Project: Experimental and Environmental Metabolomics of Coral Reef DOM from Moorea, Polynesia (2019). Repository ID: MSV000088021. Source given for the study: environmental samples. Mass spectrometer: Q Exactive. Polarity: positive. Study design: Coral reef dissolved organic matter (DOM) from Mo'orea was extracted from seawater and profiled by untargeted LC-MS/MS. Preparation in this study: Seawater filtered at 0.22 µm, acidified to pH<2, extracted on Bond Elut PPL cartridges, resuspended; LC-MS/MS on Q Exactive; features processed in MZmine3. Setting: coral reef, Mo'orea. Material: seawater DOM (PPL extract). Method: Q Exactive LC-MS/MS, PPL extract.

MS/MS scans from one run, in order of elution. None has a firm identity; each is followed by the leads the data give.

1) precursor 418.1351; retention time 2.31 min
(101.0598, 26) C5H9O2+
(111.0442, 54) C6H7O2+
(129.0548, 64) C6H9O3+
(147.0655, 37) C6H11O4+
(183.1019, 30) C10H15O3+
(187.0754, 18) C12H11O2+
(201.1119, 100) C10H17O4+
(245.0810, 25) C14H13O4+
(247.0967, 19) C14H15O4+
(273.0768, 24) C15H13O5+
(273.1125, 25) C16H17O4+
(275.0923, 19) C15H15O5+
(291.0871, 30) C15H15O6+
(301.1078, 29)
(309.0975, 23) C15H17O7+
(319.0817, 46) C16H15O7+ loss of CH9NO4
(319.1187, 44)
(337.0922, 69) C16H17O8+ loss of CH7NO3
(337.1290, 36)
(347.0764, 27) C17H15O8+ loss of H9NO3
(347.1133, 43)
(355.1033, 41) C16H19O9+ loss of CH5NO2
(365.0863, 66) C17H17O9+ loss of 2 H2O + NH3
(365.1244, 61)
(383.0978, 85) C17H19O10+ loss of H2O + NH3
(383.1359, 39)
(401.1010, 30)
(401.2181, 34)
Annotation: Ion C17H24NO11+, likely [M+NH4]+ of C17H20O11; structure open. Confidence 0.89.

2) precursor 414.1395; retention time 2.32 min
(97.0285, 17) C5H5O2+
(99.0439, 19) C5H7O2+
(111.0443, 16) C6H7O2+
(243.1021, 22) C15H15O3+
(269.0822, 17)
(269.1170, 16) C17H17O3+
(271.0971, 21) C16H15O4+
(287.0926, 25) C16H15O5+
(289.1089, 16)
(297.0764, 16) C17H13O5+
(297.1075, 15)
(305.1033, 25) C16H17O6+
(315.0866, 36) C17H15O6+ loss of CH9NO4
(315.1230, 31)
(333.0982, 65) C17H17O7+ loss of CH7NO3
(333.1338, 19)
(343.0863, 21)
(343.1161, 25)
(351.1099, 38)
(361.0929, 61) C18H17O8+ loss of 2 H2O + NH3
(361.1289, 41)
(378.1163, 16)
(379.1041, 100)
(379.1417, 39)
(396.1274, 31)
(397.1109, 77)
(397.1573, 21)
(414.1428, 23) precursor
Annotation: Ion C18H24NO10+, likely [M+NH4]+ of C18H20O10; structure open. Confidence 0.89.

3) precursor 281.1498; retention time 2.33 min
(89.0600, 2)
(110.0602, 2) C6H8NO+
(119.0856, 2) C9H11+
(124.0759, 5) C7H10NO+
(135.0811, 2) C9H11O+
(136.0620, 6)
(147.0806, 2) C10H11O+
(147.0919, 5) C9H11N2+
(162.0417, 4) C8H6N2O2+•
(168.0660, 2) C8H10NO3+
(176.1073, 2) C11H14NO+
(182.0808, 2) C9H12NO3+ loss of C5H9NO
(192.1020, 2) C11H14NO2+ loss of C3H7NO2
(218.1179, 2) C13H16NO2+ loss of CH5NO2
(219.1490, 2) C13H19N2O+ loss of CH2O3
(220.1346, 2)
(235.1115, 3)
(235.1450, 4) C13H19N2O2+ loss of CH2O2
(236.1275, 2) C13H18NO3+ loss of CH3NO
(237.1239, 2) C12H17N2O3+ loss of C2H4O
(245.1297, 9) C14H17N2O2+ loss of 2 H2O
(249.1227, 2)
(263.0185, 2)
(263.1036, 10)
(263.1395, 20) C14H19N2O3+ loss of H2O
(264.0870, 2)
(264.1212, 4)
(281.1508, 100) precursor
Annotation: Best ion formula, uncertain: C14H21N2O4+. Confidence 0.75.

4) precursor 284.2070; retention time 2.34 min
(87.0442, 28) C4H7O2+
(89.0599, 64) C4H9O2+
(99.0442, 7) C5H7O2+
(103.0391, 100) C4H7O3+
(103.0755, 31) C5H11O2+
(107.0706, 6) C4H11O3+
(117.0549, 6) C5H9O3+
(119.0705, 14) C5H11O3+
(133.0861, 54) C6H13O3+
(147.0653, 17) C6H11O4+
(151.0967, 9) C6H15O4+
(177.1124, 8)
(191.0920, 11)
(206.0819, 6)
(220.0962, 10)
(221.1020, 44)
(222.1115, 6)
(224.0914, 6)
(238.1063, 13)
(239.1495, 94) C10H23O6+ loss of C2H7N
(248.0921, 11)
(248.1277, 8)
(266.0670, 10)
(266.1031, 27)
(266.1422, 10)
(266.1761, 13)
(267.1056, 8)
(267.1341, 23)
Annotation: Ion C12H30NO6+, likely [M+NH4]+ of C12H26O6; structure open. Confidence 0.90.

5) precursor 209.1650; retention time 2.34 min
(79.0545, 9) C6H7+
(81.0703, 6) C6H9+
(87.0443, 8)
(89.0599, 36)
(93.0702, 6) C7H9+
(96.0809, 100) C6H10N+
(107.0856, 9) C8H11+
(109.1014, 39) C8H13+
(110.0602, 6) C6H8NO+ loss of C6H13N
(113.1075, 34) C6H13N2+ loss of C6H8O
(119.0855, 7) C9H11+ loss of C3H10N2O
(121.0650, 11) C8H9O+ loss of C4H12N2
(121.1013, 8) C9H13+ loss of C3H8N2O
(133.0859, 13)
(135.0808, 10) C9H11O+ loss of C3H10N2
(145.1018, 7) C11H13+ loss of CH8N2O
(149.0599, 8)
(149.0965, 9) C10H13O+ loss of C2H8N2
(163.0395, 8)
(163.0756, 11)
(164.1071, 6) C10H14NO+ loss of C2H7N
(168.0659, 7)
(173.0995, 13)
(181.0976, 6)
(191.0834, 9)
(191.1089, 12)
(191.1188, 13)
(209.1644, 81) precursor
Annotation: Best ion formula, uncertain: C12H21N2O+. This scan alone may not settle the call. Confidence 0.87.

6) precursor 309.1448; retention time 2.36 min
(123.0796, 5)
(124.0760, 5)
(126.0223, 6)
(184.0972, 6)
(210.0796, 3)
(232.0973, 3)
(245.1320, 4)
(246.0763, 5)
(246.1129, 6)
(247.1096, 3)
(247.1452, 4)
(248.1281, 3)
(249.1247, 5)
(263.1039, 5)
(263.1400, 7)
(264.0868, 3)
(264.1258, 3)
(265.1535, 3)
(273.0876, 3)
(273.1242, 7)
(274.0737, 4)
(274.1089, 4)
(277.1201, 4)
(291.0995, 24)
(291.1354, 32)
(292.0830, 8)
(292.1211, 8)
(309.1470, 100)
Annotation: Neutral losses: H2O to 291.1354, 2 H2O to 273.1242, CH2O2 to 263.1400, C2H6O to 263.1039. Low-mass fragments fit 124.0760 C7H10NO+.

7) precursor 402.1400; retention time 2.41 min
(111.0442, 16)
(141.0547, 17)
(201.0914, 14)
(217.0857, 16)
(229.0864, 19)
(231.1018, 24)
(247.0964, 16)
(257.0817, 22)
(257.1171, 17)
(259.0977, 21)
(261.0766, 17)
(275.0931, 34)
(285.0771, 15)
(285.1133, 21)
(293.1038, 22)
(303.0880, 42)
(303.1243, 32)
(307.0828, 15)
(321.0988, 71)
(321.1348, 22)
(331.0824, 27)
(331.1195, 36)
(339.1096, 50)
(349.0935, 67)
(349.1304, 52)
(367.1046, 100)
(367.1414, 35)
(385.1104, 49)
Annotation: Ion C17H24NO10+, likely [M+NH4]+ of C17H20O10; structure open.

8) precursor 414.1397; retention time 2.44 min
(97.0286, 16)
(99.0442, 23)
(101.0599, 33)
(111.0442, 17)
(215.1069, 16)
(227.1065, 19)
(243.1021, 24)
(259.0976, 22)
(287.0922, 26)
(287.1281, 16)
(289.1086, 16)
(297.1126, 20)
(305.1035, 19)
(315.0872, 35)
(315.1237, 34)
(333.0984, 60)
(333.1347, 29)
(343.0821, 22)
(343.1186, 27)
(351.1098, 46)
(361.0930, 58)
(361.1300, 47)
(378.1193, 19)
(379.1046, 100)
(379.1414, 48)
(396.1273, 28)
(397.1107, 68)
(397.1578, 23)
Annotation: Ion C18H24NO10+, likely [M+NH4]+ of C18H20O10; structure open.
